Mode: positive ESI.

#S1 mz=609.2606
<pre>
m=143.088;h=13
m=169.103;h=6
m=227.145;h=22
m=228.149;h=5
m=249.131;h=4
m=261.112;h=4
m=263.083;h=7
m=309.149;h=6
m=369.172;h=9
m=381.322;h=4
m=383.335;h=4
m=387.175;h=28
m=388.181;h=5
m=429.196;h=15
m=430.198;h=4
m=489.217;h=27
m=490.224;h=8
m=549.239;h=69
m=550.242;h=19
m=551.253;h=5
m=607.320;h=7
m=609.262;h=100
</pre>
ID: Tentative formulas, best first: C24H41N4O14+ (score 0.15, explains 88%). Mass differences fit C2H4O2 to 549.239, C6H12O6 to 429.196. Eluted at 5.3 min.

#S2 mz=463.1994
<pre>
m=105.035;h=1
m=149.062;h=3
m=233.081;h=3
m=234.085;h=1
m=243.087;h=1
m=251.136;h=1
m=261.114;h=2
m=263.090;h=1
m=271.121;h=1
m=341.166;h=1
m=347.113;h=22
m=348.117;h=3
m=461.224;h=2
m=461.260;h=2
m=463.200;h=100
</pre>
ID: Likely formula C22H32O9 ([M+Na]+, ion C22H32NaO9+). This scan alone may not settle the call. (p = 0.74). Eluted at 5.4 min.
Fragment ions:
  m/z 105.035 C7H5O+
  m/z 261.114 C15H17O4+
  m/z 347.113 C16H20NaO7+
  m/z 463.200 C22H32NaO9+ precursor

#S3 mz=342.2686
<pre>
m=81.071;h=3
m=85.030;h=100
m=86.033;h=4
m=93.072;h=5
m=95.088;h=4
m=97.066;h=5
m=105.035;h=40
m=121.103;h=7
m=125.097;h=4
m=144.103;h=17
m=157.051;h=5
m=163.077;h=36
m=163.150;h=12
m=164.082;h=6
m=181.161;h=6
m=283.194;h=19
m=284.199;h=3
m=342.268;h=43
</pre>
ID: A weak lead: CAR 12:1, C19H36NO4, [M]+. This scan alone may not settle the call. (p = 0.57). Eluted at 5.3 min.
Fragment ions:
  m/z 85.030 C4H5O2+
  m/z 93.072 C7H9+
  m/z 97.066 C6H9O+
  m/z 105.035 C7H5O+
  m/z 121.103 C9H13+
  m/z 144.103 C7H14NO2+
  m/z 157.051 C7H9O4+
  m/z 163.077 C10H11O2+
  m/z 163.150 C12H19+
  m/z 181.161 C12H21O+
  m/z 283.194 C16H27O4+
  m/z 342.268 C19H36NO4+ precursor

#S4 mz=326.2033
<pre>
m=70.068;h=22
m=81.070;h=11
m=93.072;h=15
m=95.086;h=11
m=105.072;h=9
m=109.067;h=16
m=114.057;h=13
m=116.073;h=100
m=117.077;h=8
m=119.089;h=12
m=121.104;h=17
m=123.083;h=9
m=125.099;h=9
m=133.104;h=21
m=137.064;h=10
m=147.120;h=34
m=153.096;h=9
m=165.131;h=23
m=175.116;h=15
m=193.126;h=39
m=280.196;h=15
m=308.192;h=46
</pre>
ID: Mass differences fit H2O to 308.192, CH2O2 to 280.196. Low-mass fragments fit 114.057 C5H8NO2+, 93.072 C7H9+. Eluted at 5.1 min.

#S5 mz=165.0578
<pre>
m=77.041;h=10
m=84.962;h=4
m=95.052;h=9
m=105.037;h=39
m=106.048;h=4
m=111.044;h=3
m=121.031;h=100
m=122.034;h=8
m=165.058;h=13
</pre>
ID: Tentative formulas, best first: C6H13O3S+ (score 0.30, explains 59%). Mass differences fit C2H4O2 to 105.037. Eluted at 5.1 min.

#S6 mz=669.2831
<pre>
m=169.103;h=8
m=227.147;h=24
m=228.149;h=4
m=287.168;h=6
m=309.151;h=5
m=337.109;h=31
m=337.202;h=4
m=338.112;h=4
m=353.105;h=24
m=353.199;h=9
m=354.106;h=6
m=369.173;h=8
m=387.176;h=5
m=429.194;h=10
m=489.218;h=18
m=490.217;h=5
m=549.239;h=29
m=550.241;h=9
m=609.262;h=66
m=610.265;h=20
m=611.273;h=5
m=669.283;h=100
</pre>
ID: Mass differences fit C2H4O2 to 609.262, C6H12O6 to 489.218. Eluted at 5.3 min.

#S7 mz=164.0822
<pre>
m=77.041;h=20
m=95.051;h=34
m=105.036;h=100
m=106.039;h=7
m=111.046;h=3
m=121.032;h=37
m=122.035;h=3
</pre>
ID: Tentative composition C8H10N3O+. Much of the strong signal is not assigned to this ion. Eluted at 5.1 min.

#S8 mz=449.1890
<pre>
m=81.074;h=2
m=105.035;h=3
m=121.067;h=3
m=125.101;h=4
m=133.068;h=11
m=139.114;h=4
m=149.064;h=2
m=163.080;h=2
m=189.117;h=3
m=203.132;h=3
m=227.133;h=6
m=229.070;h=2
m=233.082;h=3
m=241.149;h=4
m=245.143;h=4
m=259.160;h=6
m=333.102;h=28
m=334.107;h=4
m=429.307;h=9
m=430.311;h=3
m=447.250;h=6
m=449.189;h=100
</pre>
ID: Low-mass fragments fit 139.114 C9H15O+. Eluted at 5.1 min.

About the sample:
Species: Homo sapiens
MS platform: maXis
Preparation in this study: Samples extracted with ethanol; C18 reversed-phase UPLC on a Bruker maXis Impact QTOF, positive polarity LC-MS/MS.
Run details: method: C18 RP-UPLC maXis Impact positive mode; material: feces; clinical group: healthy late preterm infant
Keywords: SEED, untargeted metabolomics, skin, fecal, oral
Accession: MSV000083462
